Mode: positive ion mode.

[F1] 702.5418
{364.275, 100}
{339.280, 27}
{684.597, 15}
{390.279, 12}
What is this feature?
Best ion formula, uncertain: C39H77NO7P+. Retention 47.7 min.

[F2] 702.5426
{364.284, 100} (C22H38NO3+)
{339.316, 29}
{684.597, 14}
{392.314, 9} (C24H42NO3+)
Best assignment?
Best ion formula, uncertain: C39H77NO7P+. A better scan would help confirm this. Retention 48.8 min.

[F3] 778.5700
{637.591, 100} (C44H77O2+ (CH4NO5P lost))
{392.324, 29}
{390.298, 25} (C24H40NO3+)
{393.313, 25} (C21H46O4P+)
{418.342, 24} (C23H49NO3P+)
{760.638, 16}
{394.297, 12} (C23H40NO4+)
{387.290, 11} (C25H39O3+)
{389.340, 10} (C26H45O2+)
{364.266, 9}
{386.294, 9}
{415.339, 6}
{361.279, 5}
{385.290, 5} (C29H37+)
Identity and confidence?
Best ion formula, uncertain: C45H81NO7P+. A better scan would help confirm this. Retention 48.4 min.

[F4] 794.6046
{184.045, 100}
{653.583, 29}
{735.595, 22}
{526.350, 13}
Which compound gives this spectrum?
Best ion formula, uncertain: C46H85NO7P+. A better scan would help confirm this. Retention 47.7 min.

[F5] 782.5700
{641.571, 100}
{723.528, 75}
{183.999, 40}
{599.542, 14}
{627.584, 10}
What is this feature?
Best ion formula, uncertain: C44H81NO8P+. A better scan would help confirm this. Retention 49.0 min.

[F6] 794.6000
{184.027, 100}
{653.612, 94}
{735.595, 64} (C44H82NO5P+•)
{526.355, 5}
What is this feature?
Best ion formula, uncertain: C46H85NO7P+. A better scan would help confirm this. Retention 49.5 min.

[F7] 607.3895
{495.265, 100} (C30H40O4P+ (C8H16 lost))
{439.203, 30} (C26H32O4P+ (C12H24 lost))
{551.328, 16} (C34H48O4P+ (C4H8 lost))
{383.140, 4} (C22H24O4P+)
What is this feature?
Ion C38H56O4P+, likely [M+H]+ of C38H55O4P; structure open. Class: Organic phosphoric acids and derivatives. Retention 48.0 min.
Candidates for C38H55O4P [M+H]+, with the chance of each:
  CC(C)(C)c1ccc(OP(=O)(Oc2ccc(C(C)(C)C)cc2C(C)(C)C)Oc2ccc(C(C)(C)C)cc2C(C)(C)C)cc1 (in silico): 16%
  (2-tert-butylphenyl) bis(2,4-ditert-butylphenyl) phosphate, CC(C)(C)c1ccc(OP(=O)(Oc2ccccc2C(C)(C)C)Oc2ccc(C(C)(C)C)cc2C(C)(C)C)c(C(C)(C)C)c1: 4%
  not listed: 80%

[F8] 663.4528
{551.328, 100} (C34H48O4P+ (C8H16 lost))
{607.390, 88} (C38H56O4P+ (C4H8 lost))
{663.453, 28} (precursor)
{495.265, 19} (C30H40O4P+ (C12H24 lost))
What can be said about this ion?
[M+H]+ of C42H63O4P; best candidate, uncertain: Tris(2,4-di-tert-butylphenyl)phosphate, CC(C)(C)c1ccc(OP(=O)(Oc2ccc(C(C)(C)C)cc2C(C)(C)C)Oc2ccc(C(C)(C)C)cc2C(C)(C)C)c(C(C)(C)C)c1. Class: Organic phosphoric acids and derivatives. Retention 49.8 min.
Candidates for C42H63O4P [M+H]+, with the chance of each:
  Tris(2,4-di-tert-butylphenyl)phosphate, CC(C)(C)c1ccc(OP(=O)(Oc2ccc(C(C)(C)C)cc2C(C)(C)C)Oc2ccc(C(C)(C)C)cc2C(C)(C)C)c(C(C)(C)C)c1: 50%
  not listed: 50%

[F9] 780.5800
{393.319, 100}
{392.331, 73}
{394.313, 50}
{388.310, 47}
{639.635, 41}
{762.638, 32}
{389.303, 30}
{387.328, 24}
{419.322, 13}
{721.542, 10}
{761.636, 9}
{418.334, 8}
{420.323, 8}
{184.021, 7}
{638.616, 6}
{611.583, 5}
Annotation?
Best ion formula, uncertain: C45H81NO7P+. What was isolated is the M+2 isotope of that ion. Retention 49.0 min.

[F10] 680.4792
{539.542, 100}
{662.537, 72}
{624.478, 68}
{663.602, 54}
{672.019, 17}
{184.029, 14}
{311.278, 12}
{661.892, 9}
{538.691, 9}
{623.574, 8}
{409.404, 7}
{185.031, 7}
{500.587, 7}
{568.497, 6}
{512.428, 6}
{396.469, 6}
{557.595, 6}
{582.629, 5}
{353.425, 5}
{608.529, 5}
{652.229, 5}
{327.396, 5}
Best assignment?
Best ion formula, uncertain: C42H67NO4P+. Another ion of the same compound would help confirm this. Some main peaks are unassigned, so the spectrum may be mixed. Retention 49.1 min.

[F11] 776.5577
{392.280, 100} (C23H38NO4+)
{385.288, 39}
{758.583, 14}
Annotation?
Ion C45H79NO7P+, likely [M+H]+ of C45H78NO7P; structure open. A better scan would help confirm this. Retention 48.5 min.

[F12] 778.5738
{392.270, 100}
{387.276, 47}
{760.609, 14}
{637.594, 7} (C44H77O2+ (CH4NO5P lost))
{392.907, 4}
Annotation?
Best ion formula, uncertain: C45H81NO7P+. A better scan would help confirm this. Retention 49.4 min.

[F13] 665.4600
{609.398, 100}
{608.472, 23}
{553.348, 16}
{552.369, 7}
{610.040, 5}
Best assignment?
Best ion formula, uncertain: C42H64O4P+. What was isolated is the M+2 isotope of that ion. Retention 48.0 min.

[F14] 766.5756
{378.264, 100} (C22H36NO4+)
{625.574, 99}
{389.292, 45}
{184.001, 38} (C3H7NO6P+)
{406.288, 22}
{707.549, 21}
{748.622, 17}
{611.595, 8}
{392.343, 6}
{723.493, 5}
Best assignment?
Best ion formula, uncertain: C44H81NO7P+. A better scan would help confirm this. Retention 49.8 min.

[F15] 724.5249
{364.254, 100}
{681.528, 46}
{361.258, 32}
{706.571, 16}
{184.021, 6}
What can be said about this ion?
Best ion formula, uncertain: C41H75NO7P+. Class: Glycerophospholipids. Retention 47.9 min.

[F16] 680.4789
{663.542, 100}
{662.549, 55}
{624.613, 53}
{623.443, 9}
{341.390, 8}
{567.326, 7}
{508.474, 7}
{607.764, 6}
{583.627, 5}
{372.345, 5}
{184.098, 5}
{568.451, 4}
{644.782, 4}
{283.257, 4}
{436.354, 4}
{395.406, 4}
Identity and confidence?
Best ion formula, uncertain: C42H67NO4P+. Another ion of the same compound would help confirm this. Some main peaks are unassigned, so the spectrum may be mixed. Retention 48.0 min.

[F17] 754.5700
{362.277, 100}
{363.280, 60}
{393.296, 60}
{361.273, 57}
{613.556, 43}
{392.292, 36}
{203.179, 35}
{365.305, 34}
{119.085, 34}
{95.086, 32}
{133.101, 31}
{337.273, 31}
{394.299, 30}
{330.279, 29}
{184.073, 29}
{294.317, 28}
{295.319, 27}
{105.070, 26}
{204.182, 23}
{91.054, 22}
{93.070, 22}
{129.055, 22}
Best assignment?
Fragments with one fitting formula: 133.101 C10H13+, 129.055 C6H9O3+, 119.085 C9H11+, 105.070 C8H9+, 95.086 C7H11+, 93.070 C7H9+, 91.054 C7H7+. Retention 49.7 min.

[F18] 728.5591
{390.277, 100} (C20H41NO4P+)
{339.302, 24}
{710.627, 13}
{364.276, 6}
{390.910, 4}
Annotation?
Tentatively the lipid PE 36:1 (C41H80NO8P, [M+H-H2O]+). A better scan would help confirm this. Retention 48.9 min.

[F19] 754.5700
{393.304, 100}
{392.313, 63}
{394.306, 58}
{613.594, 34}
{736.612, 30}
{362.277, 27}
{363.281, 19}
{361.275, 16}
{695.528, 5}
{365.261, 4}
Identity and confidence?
Best ion formula, uncertain: C43H81NO7P+. A better scan would help confirm this. Retention 48.7 min.

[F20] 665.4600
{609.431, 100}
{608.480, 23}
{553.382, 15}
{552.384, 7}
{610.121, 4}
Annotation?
Best ion formula, uncertain: C42H64O4P+. What was isolated is the M+2 isotope of that ion. Retention 49.3 min.

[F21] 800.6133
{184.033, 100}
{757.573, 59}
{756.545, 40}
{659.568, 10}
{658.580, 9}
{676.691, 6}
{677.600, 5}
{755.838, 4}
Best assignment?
Best ion formula, uncertain: C45H87NO8P+. A better scan would help confirm this. Retention 47.8 min.

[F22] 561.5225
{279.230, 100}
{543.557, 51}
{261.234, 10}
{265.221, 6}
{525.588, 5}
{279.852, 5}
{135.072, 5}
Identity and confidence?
Best ion formula, uncertain: C37H69O3+. A better scan would help confirm this. Retention 48.3 min.

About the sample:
Organism or sample type: Homo sapiens
Acquired on: LTQ Orbitrap Velos
Preparation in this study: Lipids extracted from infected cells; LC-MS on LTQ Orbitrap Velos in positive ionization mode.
Time: 48 h post-infection
Method: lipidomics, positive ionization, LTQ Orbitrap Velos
Dose: MOI 5
Strain: 2B4
Treatment: icSARS-CoV delta ORF6 mutant infection
Material: cells
Title: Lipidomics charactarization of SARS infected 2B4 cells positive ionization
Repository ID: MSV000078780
